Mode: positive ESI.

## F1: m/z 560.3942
153.0909 3 C9H13O2+
163.1117 3 C11H15O+
181.0861 3 C10H13O3+
190.1227 5 C12H16NO+
197.0810 5 C10H13O4+
198.0840 3
199.0976 6 C11H14NNaO+•
208.1366 3
213.0757 4 C10H13O5+
216.1001 4 C11H15NNaO2+
236.1281 9 C13H18NO3+
241.1071 6 C12H17O5+
254.1384 10 C13H20NO4+
276.1208 3 C13H19NNaO4+
305.1721 4 C16H26NaO4+
311.2209 3
388.2461 9 C21H35NNaO4+
389.2487 3
448.2661 9 C23H39NNaO6+
500.3706 12 C29H51NNaO4+
501.3745 4
560.3923 100 C31H55NNaO6+ precursor
Which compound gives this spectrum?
C31H55NNaO6+; most likely C31H55NO6 as [M+Na]+. No structure assigned. This scan alone may not settle the call. Confidence 0.76. Retention 5.9 min.

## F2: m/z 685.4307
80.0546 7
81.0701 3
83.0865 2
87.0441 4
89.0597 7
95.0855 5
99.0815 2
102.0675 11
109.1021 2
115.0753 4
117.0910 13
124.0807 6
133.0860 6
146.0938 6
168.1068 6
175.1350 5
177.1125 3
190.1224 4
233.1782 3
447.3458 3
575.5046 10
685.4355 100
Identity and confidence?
By mass alone: 133.0860 C6H13O3+, 117.0910 C6H13O2+, 115.0753 C6H11O2+, 95.0855 C7H11+, 89.0597 C4H9O2+, 87.0441 C4H7O2+, 81.0701 C6H9+. Possible markers: 133.0860 (polyethylene glycol unit), 89.0597 (polyethylene glycol unit). Retention 5.9 min.

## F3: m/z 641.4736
188.1433 5 C13H18N+
189.1275 9 C13H17O+
190.1588 6 C13H20N+
207.1380 10 C13H19O2+
216.1384 21 C14H18NO+
217.1223 7 C14H17O2+
217.1419 3
218.1542 4
234.1488 32 C14H20NO2+
235.1327 16 C14H19O3+
235.1530 4
244.1331 12 C15H18NO2+
253.1432 10 C14H21O4+
262.1434 20 C15H20NO3+
263.1480 4
280.1539 100 C15H22NO4+
281.1352 8 C10H21N2O7+
281.1575 14
298.1642 55 C15H24NO5+
299.1678 10
340.1757 5 C17H26NO6+
410.2900 7 C23H40NO5+
What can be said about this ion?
Ion formula probably C35H65N2O8+. Confidence 0.67. Retention 5.9 min.

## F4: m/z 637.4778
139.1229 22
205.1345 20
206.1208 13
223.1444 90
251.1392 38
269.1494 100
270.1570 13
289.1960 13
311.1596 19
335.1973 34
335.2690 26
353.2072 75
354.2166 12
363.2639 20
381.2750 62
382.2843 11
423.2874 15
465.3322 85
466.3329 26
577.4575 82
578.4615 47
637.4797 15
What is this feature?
Precursor loses C2H4O2 to 577.4575. By mass alone: 139.1229 C8H15N2+. Candidate ion formulas, none certain: C36H65N2O7+, score 0.21. Retention 6.0 min.

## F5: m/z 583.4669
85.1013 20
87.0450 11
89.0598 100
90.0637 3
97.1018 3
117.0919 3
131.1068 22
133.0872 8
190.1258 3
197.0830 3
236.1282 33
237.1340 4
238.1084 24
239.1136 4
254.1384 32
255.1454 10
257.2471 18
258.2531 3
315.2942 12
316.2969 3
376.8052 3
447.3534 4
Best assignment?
By mass alone: 131.1068 C7H15O2+, 89.0598 C4H9O2+, 85.1013 C6H13+. Possible markers: 89.0598 (polyethylene glycol unit). Retention 5.9 min.

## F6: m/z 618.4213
193.0860 21 C11H13O3+
195.1044 5
211.0964 11 C11H15O4+
221.0810 24 C12H13O4+
223.1482 7 C17H19+
239.0915 100 C12H15O5+
240.0945 14
257.1016 30 C12H17O6+
258.1095 5
269.1538 7 C18H21O2+
279.1606 7 C16H23O4+
294.1337 9 C15H20NO5+
295.1597 5
313.1636 26 C16H25O6+
335.2198 11
365.2003 4
369.2352 6
421.2645 7
445.2750 6
447.3559 6
557.3931 12 C30H55NO8+•
558.4066 7
Which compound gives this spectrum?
C32H60NO10+; most likely C32H56O10 as [M+NH4]+. No structure assigned. This scan alone may not settle the call. Confidence 0.71. Retention 5.8 min.

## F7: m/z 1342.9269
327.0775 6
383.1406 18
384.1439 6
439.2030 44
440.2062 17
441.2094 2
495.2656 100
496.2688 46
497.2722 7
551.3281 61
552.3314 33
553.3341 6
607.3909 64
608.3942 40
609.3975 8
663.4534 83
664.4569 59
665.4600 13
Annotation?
Ion formula probably C84H130NO8P2+. Another ion of the same compound would help confirm this. Some main peaks are unassigned, so the spectrum may be mixed. Retention 5.9 min.

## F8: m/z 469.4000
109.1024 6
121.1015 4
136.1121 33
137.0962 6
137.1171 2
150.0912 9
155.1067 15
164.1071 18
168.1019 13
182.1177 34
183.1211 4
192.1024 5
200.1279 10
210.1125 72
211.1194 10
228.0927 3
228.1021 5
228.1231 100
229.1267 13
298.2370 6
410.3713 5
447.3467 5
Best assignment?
Candidate ion formulas, none certain: C27H53N2O4+, score 0.71. The first would be C27H52N2O4 as [M+H]+. Assuming C27H53N2O4+: main product ions: 298.2370 C17H32NO3+, 228.1231 C11H18NO4+, 210.1125 C11H16NO3+, 200.1279 C10H18NO3+, 192.1024 C11H14NO2+, 182.1177 C10H16NO2+, 168.1019 C9H14NO2+, 164.1071 C10H14NO+, 155.1067 C9H15O2+, 150.0912 C9H12NO+, 137.0962 C9H13O+, 136.1121 C9H14N+, 121.1015 C9H13+. Retention 6.0 min.

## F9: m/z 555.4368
107.0491 5 C7H7O+
121.1011 2
124.1120 3
145.1011 3
147.1167 2
162.1277 5 C11H16N+
163.1117 12 C11H15O+
180.1384 3
181.1224 5 C11H17O2+
190.1226 23 C12H16NO+
191.1065 3
191.1258 3
208.1332 16 C12H18NO2+
209.1170 4 C12H17O3+
209.1366 3
218.1177 7 C13H16NO2+
236.1280 61 C13H18NO3+
237.1315 11
254.1385 100 C13H20NO4+
255.1418 16
366.2642 4
447.3470 2
What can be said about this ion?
Ion formula probably C31H59N2O6+. Confidence 0.57. Retention 5.9 min.

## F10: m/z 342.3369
76.0760 100 C3H10NO+
77.0793 3
85.1013 3
95.0855 3
324.3258 19 C21H42NO+
325.3082 2
325.3289 4
342.3368 18 C21H44NO2+ precursor
What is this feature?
Tentatively N-(2-hydroxypropyl)octadecanamide, CCCCCCCCCCCCCCCCCC(=O)NCC(C)O or a related isomer (C21H43NO2, [M+H]+). Likely class: Fatty Acyls. Confidence 0.58. Retention 5.8 min.
Structure candidates for C21H43NO2 [M+H]+, most likely first: 0.58 N-(2-hydroxypropyl)octadecanamide, CCCCCCCCCCCCCCCCCC(=O)NCC(C)O; 0.42 something else

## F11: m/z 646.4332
188.1457 4
189.1278 5 C13H17O+
207.1381 4 C13H19O2+
216.1386 14 C14H18NO+
217.1253 5
225.1128 7 C12H17O4+
234.1488 14 C14H20NO2+
244.1331 10 C15H18NO2+
257.1017 8 C12H17O6+
262.1432 9 C15H20NO3+
280.1537 20 C15H22NO4+
285.1331 5 C14H21O6+
298.1635 4
302.1353 6 C15H21NNaO4+
414.2619 9 C23H37NNaO4+
474.2830 12 C25H41NNaO6+
475.2855 5
526.3853 5 C31H53NNaO4+
534.3013 5 C27H45NNaO8+
586.4073 20 C33H57NNaO6+
587.4107 8
646.4289 100 C35H61NNaO8+ precursor
Identity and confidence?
Ion formula probably C35H61NNaO8+. This scan alone may not settle the call. Confidence 0.73. Retention 5.9 min.

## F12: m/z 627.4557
137.0597 6 C8H9O2+
159.0805 9 C11H11O+
182.0813 6 C9H12NO3+
183.0654 8 C9H11O4+
216.1384 16 C14H18NO+
219.1016 9 C13H15O3+
234.1489 12 C14H20NO2+
244.1330 22 C15H18NO2+
262.1435 21 C15H20NO3+
266.1384 60 C14H20NO4+
267.1421 10
272.1278 8 C16H18NO3+
280.1540 11 C15H22NO4+
284.1488 34 C14H22NO5+
290.1381 21 C16H20NO4+
308.1485 100 C16H22NO5+
309.1520 20
326.1599 10 C16H24NO6+
364.2120 17
396.2745 24 C22H38NO5+
456.2957 11 C24H42NO7+
568.4207 24 C32H58NO7+
Which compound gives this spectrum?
Ion formula probably C34H63N2O8+. Confidence 0.56. Retention 5.8 min.

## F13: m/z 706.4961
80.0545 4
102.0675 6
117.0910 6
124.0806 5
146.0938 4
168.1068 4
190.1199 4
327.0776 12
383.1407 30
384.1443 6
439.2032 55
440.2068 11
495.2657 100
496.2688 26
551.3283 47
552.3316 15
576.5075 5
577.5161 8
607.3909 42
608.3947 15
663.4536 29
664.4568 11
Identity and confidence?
By mass alone: 117.0910 C6H13O2+. Candidate ion formulas, none certain: C37H74NO7P2+, score 0.12. Retention 6.0 min.

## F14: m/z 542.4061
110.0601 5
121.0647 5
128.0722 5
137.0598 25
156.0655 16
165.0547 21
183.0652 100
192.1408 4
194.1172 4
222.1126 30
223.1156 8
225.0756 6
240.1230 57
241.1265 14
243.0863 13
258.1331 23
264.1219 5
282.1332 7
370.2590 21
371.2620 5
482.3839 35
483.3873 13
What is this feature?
Precursor loses C2H4O2 to 482.3839. By mass alone: 156.0655 C7H10NO3+, 110.0601 C6H8NO+. Retention 5.9 min.

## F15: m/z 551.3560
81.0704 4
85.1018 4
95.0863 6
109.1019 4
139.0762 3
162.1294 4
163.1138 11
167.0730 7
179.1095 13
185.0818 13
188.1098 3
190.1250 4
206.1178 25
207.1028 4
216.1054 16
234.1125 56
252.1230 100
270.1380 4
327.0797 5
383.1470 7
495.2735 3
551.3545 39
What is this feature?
Ion formula probably C29H52NaO8+. This scan alone may not settle the call. Some main peaks are unassigned, so the spectrum may be mixed. Retention 5.9 min.

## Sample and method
Organism: Zea mays
Mass spectrometer: Q-Exactive
Preparation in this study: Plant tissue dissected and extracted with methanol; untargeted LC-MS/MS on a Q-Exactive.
Extract: methanol
Material: corn plant tissue
Treatment: untreated control
Dataset: Corn-Bacillus Interaction V
Keywords: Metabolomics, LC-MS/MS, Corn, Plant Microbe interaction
